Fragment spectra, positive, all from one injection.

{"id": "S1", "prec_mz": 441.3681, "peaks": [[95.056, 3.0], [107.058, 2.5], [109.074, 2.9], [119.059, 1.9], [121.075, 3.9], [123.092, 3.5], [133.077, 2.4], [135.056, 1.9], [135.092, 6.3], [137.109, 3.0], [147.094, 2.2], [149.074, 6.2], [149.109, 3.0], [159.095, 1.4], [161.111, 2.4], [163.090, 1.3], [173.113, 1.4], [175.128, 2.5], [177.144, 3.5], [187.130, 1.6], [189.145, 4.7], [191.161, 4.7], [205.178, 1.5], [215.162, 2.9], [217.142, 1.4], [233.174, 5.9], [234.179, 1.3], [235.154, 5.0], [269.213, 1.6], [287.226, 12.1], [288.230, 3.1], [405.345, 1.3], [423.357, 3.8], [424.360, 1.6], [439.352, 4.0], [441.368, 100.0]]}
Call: Losses from the precursor: H2O to 423.357. Low-mass fragments fit 123.092 C7H11N2+. Retention time: 398 s.

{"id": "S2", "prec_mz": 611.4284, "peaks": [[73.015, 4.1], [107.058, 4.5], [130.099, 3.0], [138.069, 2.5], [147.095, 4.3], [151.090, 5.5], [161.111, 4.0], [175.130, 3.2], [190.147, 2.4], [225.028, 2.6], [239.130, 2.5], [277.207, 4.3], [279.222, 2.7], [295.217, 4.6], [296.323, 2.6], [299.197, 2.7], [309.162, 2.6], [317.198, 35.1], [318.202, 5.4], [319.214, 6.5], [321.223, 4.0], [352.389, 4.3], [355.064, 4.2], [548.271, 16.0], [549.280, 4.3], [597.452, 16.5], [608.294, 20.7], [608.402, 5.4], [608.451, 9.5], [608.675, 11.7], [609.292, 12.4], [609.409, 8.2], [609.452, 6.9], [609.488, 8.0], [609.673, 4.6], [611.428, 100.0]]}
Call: Unassigned. Retention time: 402 s.

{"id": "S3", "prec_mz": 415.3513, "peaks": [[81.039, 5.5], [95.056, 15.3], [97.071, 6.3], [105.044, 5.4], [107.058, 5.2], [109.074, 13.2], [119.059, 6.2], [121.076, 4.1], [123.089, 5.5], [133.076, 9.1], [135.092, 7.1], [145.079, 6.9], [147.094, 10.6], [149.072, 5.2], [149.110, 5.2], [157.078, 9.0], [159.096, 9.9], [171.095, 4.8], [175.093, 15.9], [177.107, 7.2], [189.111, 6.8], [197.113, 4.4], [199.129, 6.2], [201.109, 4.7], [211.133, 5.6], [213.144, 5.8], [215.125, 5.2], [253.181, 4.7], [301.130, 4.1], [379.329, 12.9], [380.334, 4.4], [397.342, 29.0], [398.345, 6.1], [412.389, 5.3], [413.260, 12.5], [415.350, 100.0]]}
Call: Losses from the precursor: 2 H2O to 379.329. Low-mass fragments fit 133.076 C8H9N2+, 121.076 C7H9N2+. Retention time: 407 s.

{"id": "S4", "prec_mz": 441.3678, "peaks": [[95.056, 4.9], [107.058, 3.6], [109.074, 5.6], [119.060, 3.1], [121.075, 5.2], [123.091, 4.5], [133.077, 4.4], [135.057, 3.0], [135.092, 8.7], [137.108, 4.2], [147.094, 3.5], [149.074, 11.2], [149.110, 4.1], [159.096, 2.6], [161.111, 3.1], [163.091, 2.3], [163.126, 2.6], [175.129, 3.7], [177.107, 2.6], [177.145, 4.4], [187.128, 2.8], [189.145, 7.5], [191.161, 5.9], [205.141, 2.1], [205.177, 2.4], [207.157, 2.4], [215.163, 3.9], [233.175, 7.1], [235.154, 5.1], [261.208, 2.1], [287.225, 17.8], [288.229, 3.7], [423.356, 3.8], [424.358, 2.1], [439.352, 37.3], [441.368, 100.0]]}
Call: Losses from the precursor: H2O to 423.356. Low-mass fragments fit 123.091 C7H11N2+. Retention time: 399 s.

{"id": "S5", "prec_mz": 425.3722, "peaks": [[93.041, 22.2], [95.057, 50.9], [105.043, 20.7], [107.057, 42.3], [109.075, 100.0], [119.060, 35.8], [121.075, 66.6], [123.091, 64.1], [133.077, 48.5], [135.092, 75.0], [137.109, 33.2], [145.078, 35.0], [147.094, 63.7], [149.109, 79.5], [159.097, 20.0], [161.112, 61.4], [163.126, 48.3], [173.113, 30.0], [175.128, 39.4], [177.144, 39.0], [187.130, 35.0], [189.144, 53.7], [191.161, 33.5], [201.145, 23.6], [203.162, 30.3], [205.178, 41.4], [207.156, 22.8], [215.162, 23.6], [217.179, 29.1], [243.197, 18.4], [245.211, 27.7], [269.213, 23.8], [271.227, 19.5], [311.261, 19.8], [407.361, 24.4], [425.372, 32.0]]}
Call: Losses from the precursor: H2O to 407.361. Low-mass fragments fit 135.092 C8H11N2+. Retention time: 404 s.

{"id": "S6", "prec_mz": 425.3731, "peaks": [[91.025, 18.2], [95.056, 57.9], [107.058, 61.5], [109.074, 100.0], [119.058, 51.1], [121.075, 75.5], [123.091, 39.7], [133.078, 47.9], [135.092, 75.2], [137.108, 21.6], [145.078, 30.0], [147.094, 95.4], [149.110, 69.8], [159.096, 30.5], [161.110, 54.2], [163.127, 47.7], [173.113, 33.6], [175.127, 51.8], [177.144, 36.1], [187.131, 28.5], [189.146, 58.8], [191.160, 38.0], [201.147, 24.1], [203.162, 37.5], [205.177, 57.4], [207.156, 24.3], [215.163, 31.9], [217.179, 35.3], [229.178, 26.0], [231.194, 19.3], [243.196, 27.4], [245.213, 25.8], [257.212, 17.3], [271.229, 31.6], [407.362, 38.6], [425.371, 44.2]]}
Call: Losses from the precursor: H2O to 407.362. Low-mass fragments fit 123.091 C7H11N2+. Retention time: 401 s.

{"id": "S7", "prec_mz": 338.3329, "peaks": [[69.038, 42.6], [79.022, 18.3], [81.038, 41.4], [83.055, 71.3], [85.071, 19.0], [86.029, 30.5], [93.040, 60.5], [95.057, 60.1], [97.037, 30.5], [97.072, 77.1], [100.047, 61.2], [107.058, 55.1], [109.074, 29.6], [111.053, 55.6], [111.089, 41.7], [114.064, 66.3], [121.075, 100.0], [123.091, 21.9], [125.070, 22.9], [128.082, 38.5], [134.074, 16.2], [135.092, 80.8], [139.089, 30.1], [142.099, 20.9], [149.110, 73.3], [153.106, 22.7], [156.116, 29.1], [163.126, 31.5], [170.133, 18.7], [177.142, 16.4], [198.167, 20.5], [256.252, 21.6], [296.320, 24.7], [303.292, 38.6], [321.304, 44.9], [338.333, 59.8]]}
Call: Low-mass fragments fit 128.082 C5H10N3O+. Retention time: 407 s.

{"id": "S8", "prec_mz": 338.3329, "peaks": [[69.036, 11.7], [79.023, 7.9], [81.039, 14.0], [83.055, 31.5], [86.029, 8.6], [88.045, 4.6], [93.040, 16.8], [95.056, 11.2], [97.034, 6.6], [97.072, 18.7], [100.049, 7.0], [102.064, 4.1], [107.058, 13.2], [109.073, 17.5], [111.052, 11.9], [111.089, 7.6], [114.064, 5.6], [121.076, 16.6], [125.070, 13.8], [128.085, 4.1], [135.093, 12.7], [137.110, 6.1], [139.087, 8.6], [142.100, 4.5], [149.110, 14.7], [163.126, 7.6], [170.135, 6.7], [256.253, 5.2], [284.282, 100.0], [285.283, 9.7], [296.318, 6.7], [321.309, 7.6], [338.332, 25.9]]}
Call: Low-mass fragments fit 121.076 C7H9N2+. Retention time: 412 s.

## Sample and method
Species: Trachymyrmex septentrionalis and its fungal garden
Acquired on: impact HD
Study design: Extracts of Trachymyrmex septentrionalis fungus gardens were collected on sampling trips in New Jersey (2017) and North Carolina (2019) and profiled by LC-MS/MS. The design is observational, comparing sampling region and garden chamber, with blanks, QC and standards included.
Material: diseased trash pile
Extract: dichloromethane:methanol 2:1
Latitude and longitude as deposited: 34.58 N, 78.45 W
Data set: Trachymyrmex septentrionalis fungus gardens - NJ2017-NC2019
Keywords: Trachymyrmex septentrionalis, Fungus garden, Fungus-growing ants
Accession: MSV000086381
